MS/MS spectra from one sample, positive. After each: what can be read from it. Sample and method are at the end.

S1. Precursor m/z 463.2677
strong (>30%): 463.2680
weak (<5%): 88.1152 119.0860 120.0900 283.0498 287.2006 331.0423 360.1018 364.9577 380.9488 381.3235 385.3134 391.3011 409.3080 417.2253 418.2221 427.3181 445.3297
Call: Mass differences fit C2H6O to 417.2253. Low-mass fragments fit 119.0860 C9H11+. Formula: undetermined. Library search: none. It comes off at 33 s.

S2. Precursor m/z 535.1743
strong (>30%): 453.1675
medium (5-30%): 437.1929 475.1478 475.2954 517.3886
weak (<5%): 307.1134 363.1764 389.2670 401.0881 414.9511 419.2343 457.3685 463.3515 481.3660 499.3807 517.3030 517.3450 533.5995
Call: Mass differences fit C2H4O2 to 475.1478, H3PO4 to 437.1929. Formula: undetermined. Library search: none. It comes off at 55 s.

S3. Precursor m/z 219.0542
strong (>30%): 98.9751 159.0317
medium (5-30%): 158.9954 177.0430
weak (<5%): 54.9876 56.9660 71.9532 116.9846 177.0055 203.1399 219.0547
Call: Reads as metal adduct ion. It comes off at 5 s.

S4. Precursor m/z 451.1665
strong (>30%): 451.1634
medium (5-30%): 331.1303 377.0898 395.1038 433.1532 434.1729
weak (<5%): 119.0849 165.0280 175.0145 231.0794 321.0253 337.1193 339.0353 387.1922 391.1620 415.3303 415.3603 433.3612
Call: Mass differences fit H2O to 433.1532, C4H8 to 395.1038. Formula: undetermined. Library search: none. It comes off at 57 s.

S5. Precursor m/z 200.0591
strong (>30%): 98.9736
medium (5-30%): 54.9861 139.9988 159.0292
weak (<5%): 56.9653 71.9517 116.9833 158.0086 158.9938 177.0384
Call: Likely calcium adduct ion: CaC7H14NO3+. It comes off at 5 s.

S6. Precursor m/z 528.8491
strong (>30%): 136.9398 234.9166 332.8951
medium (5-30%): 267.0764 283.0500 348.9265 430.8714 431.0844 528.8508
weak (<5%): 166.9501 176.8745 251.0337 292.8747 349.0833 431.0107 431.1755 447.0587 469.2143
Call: Reads as inorganic or metal-containing ion. It comes off at 28 s.

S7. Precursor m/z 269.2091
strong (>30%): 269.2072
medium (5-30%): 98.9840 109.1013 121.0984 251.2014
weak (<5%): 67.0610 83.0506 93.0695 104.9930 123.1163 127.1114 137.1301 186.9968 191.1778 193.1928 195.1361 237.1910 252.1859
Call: Best ion formula, uncertain: C14H30NaO3+. Another ion of the same compound would help confirm this. It comes off at 71 s.
Annotated peaks: 93.0695 C7H9+ loss of C7H21NaO3; 109.1013 C8H13+ loss of C6H17NaO3; 123.1163 C9H15+ loss of C5H15NaO3; 127.1114 C8H15O+ loss of C6H15NaO2; 195.1361 C10H20NaO2+ loss of C4H10O; 269.2072 C14H30NaO3+ precursor

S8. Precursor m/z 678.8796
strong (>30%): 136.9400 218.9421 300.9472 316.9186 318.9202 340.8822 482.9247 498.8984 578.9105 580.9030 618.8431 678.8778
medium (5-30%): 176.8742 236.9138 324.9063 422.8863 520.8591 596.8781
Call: Reads as inorganic or metal-containing ion. It comes off at 29 s.

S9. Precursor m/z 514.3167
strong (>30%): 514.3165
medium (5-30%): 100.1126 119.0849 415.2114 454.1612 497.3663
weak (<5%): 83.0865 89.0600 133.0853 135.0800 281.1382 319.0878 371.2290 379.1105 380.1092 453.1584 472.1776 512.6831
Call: Low-mass fragments fit 100.1126 C6H14N+, 89.0600 C4H9O2+, 83.0865 C6H11+. Formula candidates: C30H44NO6+ 0.12. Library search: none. It comes off at 49 s.

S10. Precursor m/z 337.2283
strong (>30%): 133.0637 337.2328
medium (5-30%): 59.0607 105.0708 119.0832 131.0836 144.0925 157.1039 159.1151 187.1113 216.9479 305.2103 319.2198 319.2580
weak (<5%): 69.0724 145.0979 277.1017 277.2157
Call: Best ion formula, uncertain: C22H29N2O+. It comes off at 66 s.
Annotated peaks: 59.0607 C2H7N2+; 105.0708 C8H9+; 133.0637 C9H9O+; 187.1113 C13H15O+ loss of C9H14N2

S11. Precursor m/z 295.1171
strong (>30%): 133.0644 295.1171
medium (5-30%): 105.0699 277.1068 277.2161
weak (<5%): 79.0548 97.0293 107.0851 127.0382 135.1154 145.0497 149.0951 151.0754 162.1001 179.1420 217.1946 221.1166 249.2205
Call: Best ion formula, uncertain: C15H19O6+. This scan alone may not settle the call. It comes off at 45 s.
Annotated peaks: 105.0699 C8H9+ loss of C7H10O6; 133.0644 C9H9O+ loss of C6H10O5; 151.0754 C9H11O2+ loss of C6H8O4; 179.1420 C12H19O+ loss of C3O5; 277.1068 C15H17O5+ loss of H2O; 295.1171 C15H19O6+ precursor

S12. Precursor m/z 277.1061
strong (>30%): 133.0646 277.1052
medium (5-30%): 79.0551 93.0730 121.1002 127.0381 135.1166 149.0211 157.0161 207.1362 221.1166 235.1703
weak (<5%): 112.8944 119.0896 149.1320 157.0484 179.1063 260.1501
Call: Best ion formula, uncertain: C15H17O5+. This scan alone may not settle the call. It comes off at 40 s.

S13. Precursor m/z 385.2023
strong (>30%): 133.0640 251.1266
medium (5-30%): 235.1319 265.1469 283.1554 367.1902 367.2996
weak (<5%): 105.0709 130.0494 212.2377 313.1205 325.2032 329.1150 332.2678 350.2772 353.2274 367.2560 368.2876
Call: Ion C23H29O5+, likely [M+H]+ of C23H28O5; structure open. It comes off at 61 s.
Annotated peaks: 133.0640 C9H9O+; 235.1319 C14H19O3+ loss of C9H10O2; 251.1266 C14H19O4+ loss of C9H10O; 283.1554 C15H23O5+ loss of C8H6; 367.1902 C23H27O4+ loss of H2O

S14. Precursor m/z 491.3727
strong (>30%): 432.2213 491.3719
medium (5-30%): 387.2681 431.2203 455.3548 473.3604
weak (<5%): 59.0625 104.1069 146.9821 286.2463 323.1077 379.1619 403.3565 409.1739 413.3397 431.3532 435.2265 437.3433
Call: Mass differences fit H2O to 473.3604. Low-mass fragments fit 104.1069 C5H14NO+. Formula: undetermined. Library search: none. It comes off at 64 s.

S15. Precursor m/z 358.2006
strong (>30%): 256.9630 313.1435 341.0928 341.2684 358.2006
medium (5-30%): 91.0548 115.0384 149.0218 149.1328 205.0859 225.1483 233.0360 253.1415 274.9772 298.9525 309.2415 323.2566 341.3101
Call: Low-mass fragments fit 149.1328 C11H17+, 91.0548 C7H7+. Commonly read as 91.0548 (benzyl or tropylium), though other structures fit. Formula: undetermined. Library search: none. It comes off at 67 s.

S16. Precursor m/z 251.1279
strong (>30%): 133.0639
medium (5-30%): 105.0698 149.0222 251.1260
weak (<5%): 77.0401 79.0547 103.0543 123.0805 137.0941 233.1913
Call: Ion C14H19O4+, likely [M+H]+ of C14H18O4; structure open. It comes off at 60 s.
Annotated peaks: 105.0698 C8H9+ loss of C6H10O4; 133.0639 C9H9O+ loss of C5H10O3; 149.0222 C8H5O3+ loss of C6H14O; 251.1260 C14H19O4+ precursor

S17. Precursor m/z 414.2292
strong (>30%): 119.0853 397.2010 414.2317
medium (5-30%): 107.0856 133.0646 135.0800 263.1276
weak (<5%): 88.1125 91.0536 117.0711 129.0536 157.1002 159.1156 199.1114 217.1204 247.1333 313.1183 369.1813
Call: Ion C24H32NO5+, likely [M+NH4]+ of C24H28O5; structure open. It comes off at 54 s.
Annotated peaks: 107.0856 C8H11+; 119.0853 C9H11+; 129.0536 C6H9O3+; 133.0646 C9H9O+; 135.0800 C9H11O+; 247.1333 C15H19O3+ loss of C9H13NO2; 263.1276 C15H19O4+ loss of C9H13NO; 397.2010 C24H29O5+ loss of NH3; 414.2317 C24H32NO5+ precursor

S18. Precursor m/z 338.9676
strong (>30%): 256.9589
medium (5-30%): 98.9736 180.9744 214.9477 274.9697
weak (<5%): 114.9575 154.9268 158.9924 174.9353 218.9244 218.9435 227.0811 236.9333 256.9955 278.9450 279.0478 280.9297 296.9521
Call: Reads as inorganic or metal-containing ion. It comes off at 9 s.

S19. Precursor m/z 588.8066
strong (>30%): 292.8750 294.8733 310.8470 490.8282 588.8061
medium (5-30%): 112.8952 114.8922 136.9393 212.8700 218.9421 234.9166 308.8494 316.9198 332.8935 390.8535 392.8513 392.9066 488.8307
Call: Reads as inorganic or metal-containing ion. It comes off at 26 s.

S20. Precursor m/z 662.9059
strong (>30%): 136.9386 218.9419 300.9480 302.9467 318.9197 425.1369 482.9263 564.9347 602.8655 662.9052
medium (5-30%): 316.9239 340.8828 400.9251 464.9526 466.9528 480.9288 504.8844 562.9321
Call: Reads as inorganic or metal-containing ion. It comes off at 28 s.

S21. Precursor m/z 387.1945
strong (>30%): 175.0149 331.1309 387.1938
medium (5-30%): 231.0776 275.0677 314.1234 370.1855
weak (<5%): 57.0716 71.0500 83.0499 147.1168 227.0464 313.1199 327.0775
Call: Best ion formula, uncertain: C21H27N2O5+. Another ion of the same compound would help confirm this. It comes off at 48 s.
Annotated peaks: 231.0776 C12H11N2O3+ loss of C9H16O2; 275.0677 C13H11N2O5+ loss of C8H16; 331.1309 C17H19N2O5+ loss of C4H8; 387.1938 C21H27N2O5+ precursor

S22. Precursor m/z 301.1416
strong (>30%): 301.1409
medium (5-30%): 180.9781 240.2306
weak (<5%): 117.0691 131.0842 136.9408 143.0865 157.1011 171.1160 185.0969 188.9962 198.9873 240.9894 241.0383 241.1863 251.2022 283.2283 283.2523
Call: Best ion formula, uncertain: C16H22NaO4+. This spectrum alone may not be enough to confirm it. It comes off at 53 s.

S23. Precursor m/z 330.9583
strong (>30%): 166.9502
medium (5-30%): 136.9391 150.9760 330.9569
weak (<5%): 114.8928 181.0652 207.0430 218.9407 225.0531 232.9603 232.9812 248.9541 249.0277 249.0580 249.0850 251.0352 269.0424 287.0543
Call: Reads as inorganic or metal-containing ion. It comes off at 25 s.

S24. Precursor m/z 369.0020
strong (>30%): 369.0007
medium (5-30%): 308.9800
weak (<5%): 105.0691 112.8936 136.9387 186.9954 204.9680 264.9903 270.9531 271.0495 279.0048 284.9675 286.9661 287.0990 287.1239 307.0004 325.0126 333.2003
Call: Mass differences fit CO2 to 325.0126, C2H4O2 to 308.9800. Formula: undetermined. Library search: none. It comes off at 30 s.

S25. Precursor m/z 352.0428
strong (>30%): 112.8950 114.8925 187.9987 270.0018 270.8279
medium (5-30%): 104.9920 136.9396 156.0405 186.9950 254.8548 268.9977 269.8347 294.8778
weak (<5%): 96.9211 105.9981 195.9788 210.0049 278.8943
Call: Best ion formula, uncertain: C14H14N3O4S2+. Much of the strong signal is not assigned to this ion. It comes off at 23 s.

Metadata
This injection: run type: pooled QC
Project: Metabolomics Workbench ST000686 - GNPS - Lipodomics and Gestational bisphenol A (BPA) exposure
